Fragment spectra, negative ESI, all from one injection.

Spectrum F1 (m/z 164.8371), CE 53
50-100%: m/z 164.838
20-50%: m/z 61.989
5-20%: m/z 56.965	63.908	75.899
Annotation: Reads as inorganic or metal-containing ion. tR 0.2 min.

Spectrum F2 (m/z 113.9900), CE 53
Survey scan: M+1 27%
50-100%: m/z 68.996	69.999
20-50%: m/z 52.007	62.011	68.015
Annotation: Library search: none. No formula scored well. Precursor loses CO2 to 69.999. By mass alone: 68.015 C3H2NO-. tR 0.4 min.

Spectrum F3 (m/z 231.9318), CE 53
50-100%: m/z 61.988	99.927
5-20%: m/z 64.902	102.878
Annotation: Reads as inorganic or metal-containing ion. tR 0.7 min.

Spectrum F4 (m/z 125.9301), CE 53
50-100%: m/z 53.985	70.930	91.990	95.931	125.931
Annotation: Reads as inorganic or metal-containing ion. tR 0.7 min.

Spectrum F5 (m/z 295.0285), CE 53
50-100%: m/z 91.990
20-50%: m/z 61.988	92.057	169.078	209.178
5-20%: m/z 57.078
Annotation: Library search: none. Ranked ion formulas (unconfirmed): C13H9ClFN2O3- 0.19; C12H9FN2O4P- 0.08. tR 1.3 min.

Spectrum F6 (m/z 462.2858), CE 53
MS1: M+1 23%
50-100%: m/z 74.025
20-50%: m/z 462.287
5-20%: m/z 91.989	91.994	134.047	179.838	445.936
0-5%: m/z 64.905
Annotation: Ion formula probably C26H40NO6-. This scan alone may not settle the call. tR 1.8 min.
Candidates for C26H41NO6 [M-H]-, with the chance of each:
  7-oxo-glycodeoxycholate, CC(CCC(=O)NCC(=O)O)C1CCC2C3C(=O)CC4CC(O)CCC4(C)C3CC(O)C12C, p=0.26
  not listed, p=0.74
Annotated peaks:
  74.025: C2H4NO2-
  134.047: C4H8NO4-
  462.287: C26H40NO6- (precursor)

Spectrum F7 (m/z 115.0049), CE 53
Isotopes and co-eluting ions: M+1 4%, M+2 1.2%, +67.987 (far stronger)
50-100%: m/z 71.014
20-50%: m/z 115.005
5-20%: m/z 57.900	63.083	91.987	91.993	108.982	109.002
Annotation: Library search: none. No formula scored well. Precursor loses CO2 to 71.014. By mass alone: 71.014 C3H3O2-. tR 2.3 min.

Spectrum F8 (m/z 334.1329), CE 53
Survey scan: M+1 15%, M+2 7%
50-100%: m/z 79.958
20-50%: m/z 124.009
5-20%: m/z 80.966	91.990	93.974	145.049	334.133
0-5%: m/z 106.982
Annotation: C14H24NO6S-; most likely C14H25NO6S as [M-H]-. No structure assigned. tR 2.5 min.
Annotated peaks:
  80.966: HO3S-
  334.133: C14H24NO6S- (precursor)

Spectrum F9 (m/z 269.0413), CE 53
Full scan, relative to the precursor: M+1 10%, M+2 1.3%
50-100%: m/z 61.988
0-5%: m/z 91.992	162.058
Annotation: Ion formula probably C10H9N2O7-. tR 3.0 min.

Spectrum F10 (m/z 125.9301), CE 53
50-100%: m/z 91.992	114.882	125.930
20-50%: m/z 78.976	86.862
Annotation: Reads as inorganic or metal-containing ion. tR 3.7 min.

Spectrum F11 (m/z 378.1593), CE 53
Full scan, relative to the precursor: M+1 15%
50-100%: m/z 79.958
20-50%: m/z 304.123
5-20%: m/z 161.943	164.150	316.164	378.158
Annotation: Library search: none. Ranked ion formulas (unconfirmed): C16H28NO7S- 0.13. tR 3.8 min.

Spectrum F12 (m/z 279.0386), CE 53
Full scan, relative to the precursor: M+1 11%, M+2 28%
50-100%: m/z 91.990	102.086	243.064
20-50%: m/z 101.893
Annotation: Ion formula probably C9H12ClN2O6-. This scan alone may not settle the call. tR 4.9 min.

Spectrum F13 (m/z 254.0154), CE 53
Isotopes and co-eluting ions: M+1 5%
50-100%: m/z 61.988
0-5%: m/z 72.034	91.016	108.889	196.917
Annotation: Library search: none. Ranked ion formulas (unconfirmed): C7H12NO5S2- 0.11. tR 6.1 min.

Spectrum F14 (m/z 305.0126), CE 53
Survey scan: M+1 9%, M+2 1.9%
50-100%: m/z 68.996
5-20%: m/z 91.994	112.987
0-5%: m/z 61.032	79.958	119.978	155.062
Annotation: C8H8F3O9-; most likely C6H8O7 as [M+CF3COO]-. No structure assigned. This ion alone may not settle the call. tR 7.6 min.
Annotated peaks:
  68.996: CF3-

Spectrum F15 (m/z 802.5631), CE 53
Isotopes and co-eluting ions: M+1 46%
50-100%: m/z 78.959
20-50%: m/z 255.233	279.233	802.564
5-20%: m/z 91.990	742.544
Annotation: C43H81NO10P-; most likely C42H80NO8P as [M+HCOO]-. No structure assigned. Likely class: Glycerophospholipids. tR 8.2 min.
Annotated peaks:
  78.959: O3P-
  255.233: C16H31O2-
  279.233: C18H31O2-
  802.564: C43H81NO10P- (precursor)

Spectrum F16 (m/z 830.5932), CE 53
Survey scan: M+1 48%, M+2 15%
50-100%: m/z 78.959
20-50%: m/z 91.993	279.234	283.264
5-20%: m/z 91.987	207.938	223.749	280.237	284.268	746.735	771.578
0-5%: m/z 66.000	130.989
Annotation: Ion formula probably C45H85NO10P-. This scan alone may not settle the call. tR 8.2 min.
Annotated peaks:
  78.959: O3P-
  279.234: C18H31O2-
  283.264: C18H35O2-
  771.578: C43H82NO8P-•

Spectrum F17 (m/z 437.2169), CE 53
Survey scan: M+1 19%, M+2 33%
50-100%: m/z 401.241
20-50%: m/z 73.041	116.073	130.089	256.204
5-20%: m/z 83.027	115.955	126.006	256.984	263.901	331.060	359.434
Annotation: C18H34ClN4O6-; most likely C18H34N4O6 as [M+Cl]-. No structure assigned. This ion alone may not settle the call. tR 8.7 min.
Annotated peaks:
  73.041: C2H5N2O-
  401.241: C18H33N4O6- (loss of HCl)

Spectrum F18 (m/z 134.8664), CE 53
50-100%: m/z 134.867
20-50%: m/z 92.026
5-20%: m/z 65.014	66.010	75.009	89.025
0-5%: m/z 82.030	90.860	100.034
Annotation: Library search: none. No formula scored well. tR 9.5 min.

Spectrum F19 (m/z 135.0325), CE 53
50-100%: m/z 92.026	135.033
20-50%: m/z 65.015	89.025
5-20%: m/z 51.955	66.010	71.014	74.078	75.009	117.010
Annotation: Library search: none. No formula scored well. Precursor loses HNCO to 92.026. The spectrum may be mixed. tR 10.2 min.

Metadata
Mass spectrometer: Thermo Q Exactive Orbitrap
Study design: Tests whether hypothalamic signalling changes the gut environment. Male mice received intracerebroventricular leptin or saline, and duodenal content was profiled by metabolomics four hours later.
Run type: pooled QC
Run details: chromatography: HILIC; Merck SeQuant ZIC-HILIC (150 x 2.1 mm, 5 µm); treatment group: Quality Control; sample source: Quality Control; material: Duodenum
Study: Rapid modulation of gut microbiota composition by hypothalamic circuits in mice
